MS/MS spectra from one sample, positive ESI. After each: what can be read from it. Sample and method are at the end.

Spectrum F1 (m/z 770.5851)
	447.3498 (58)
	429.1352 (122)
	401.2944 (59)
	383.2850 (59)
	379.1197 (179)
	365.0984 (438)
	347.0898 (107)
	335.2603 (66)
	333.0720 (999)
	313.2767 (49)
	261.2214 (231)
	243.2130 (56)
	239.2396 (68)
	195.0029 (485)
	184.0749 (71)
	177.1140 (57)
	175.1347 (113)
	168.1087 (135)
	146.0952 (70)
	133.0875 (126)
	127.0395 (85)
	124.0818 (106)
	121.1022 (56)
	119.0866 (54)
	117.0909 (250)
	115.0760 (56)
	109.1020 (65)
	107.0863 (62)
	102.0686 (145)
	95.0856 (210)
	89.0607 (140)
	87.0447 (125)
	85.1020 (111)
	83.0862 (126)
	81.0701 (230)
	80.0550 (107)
Low-mass fragments fit 127.0395 C6H7O3+, 121.1022 C9H13+, 119.0866 C9H11+, 115.0760 C6H11O2+, 109.1020 C8H13+, 107.0863 C8H11+, 95.0856 C7H11+, 89.0607 C4H9O2+, 87.0447 C4H7O2+, 85.1020 C6H13+, 83.0862 C6H11+, 81.0701 C6H9+. It comes off at 6.6 min.

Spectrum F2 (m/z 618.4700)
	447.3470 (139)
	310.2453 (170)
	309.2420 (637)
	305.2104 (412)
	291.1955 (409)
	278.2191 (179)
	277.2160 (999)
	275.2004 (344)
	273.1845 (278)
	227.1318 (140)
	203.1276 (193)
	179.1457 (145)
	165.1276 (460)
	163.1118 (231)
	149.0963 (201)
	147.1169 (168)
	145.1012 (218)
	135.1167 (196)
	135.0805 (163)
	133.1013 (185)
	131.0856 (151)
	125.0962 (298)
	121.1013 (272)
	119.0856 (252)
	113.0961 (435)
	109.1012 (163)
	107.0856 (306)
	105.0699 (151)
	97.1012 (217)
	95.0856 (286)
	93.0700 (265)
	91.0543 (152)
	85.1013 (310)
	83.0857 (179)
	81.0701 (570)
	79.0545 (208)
Low-mass fragments fit 147.1169 C11H15+, 145.1012 C11H13+, 135.1167 C10H15+, 133.1013 C10H13+, 131.0856 C10H11+, 121.1013 C9H13+, 119.0856 C9H11+, 109.1012 C8H13+, 107.0856 C8H11+, 105.0699 C8H9+, 97.1012 C7H13+, 95.0856 C7H11+, 93.0700 C7H9+, 91.0543 C7H7+, 85.1013 C6H13+, 83.0857 C6H11+, 81.0701 C6H9+, 79.0545 C6H7+. Possible markers: 91.0543 (benzyl or tropylium). Candidate ion formulas, none certain: C37H64NO6+, score 0.22. It comes off at 6.0 min.

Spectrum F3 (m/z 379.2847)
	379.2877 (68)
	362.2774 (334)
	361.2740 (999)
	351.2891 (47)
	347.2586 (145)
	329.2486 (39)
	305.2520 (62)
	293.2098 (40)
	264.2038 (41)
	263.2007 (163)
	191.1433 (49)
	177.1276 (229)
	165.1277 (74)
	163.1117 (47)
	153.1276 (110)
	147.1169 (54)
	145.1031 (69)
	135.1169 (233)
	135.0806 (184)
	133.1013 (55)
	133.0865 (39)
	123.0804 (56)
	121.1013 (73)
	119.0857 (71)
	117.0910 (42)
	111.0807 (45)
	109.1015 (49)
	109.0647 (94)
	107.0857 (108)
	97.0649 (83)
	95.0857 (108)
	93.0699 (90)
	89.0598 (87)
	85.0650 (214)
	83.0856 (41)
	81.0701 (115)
Likely formula C23H38O4 ([M+H]+, ion C23H39O4+). It comes off at 5.6 min.
Structure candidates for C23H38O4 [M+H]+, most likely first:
Meteneprost, C=C1CC(O)C(C=CC(O)C(C)(C)CCCC)C1CC=CCCCC(=O)O, p=0.14
other, p=0.86
Peak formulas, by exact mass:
379.2877 = C23H39O4+ (precursor)
361.2740 = C23H37O3+ (loss of H2O)
351.2891 = C22H39O3+ (loss of CO)
347.2586 = C22H35O3+ (loss of CH4O)
293.2098 = C18H29O3+ (loss of C5H10O)
263.2007 = C17H27O2+
191.1433 = C13H19O+
177.1276 = C12H17O+
165.1277 = C11H17O+
163.1117 = C11H15O+
153.1276 = C10H17O+
147.1169 = C11H15+
135.1169 = C10H15+
135.0806 = C9H11O+
133.1013 = C10H13+
123.0804 = C8H11O+
121.1013 = C9H13+
119.0857 = C9H11+
117.0910 = C6H13O2+
111.0807 = C7H11O+
109.1015 = C8H13+
109.0647 = C7H9O+
107.0857 = C8H11+
97.0649 = C6H9O+
95.0857 = C7H11+
93.0699 = C7H9+
85.0650 = C5H9O+
83.0856 = C6H11+
81.0701 = C6H9+

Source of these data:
Species: Zea mays
MS platform: Q-Exactive
Preparation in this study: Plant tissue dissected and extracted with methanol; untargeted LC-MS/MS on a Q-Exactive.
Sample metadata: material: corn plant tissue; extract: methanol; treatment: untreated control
Study: Corn-Bacillus Interaction V
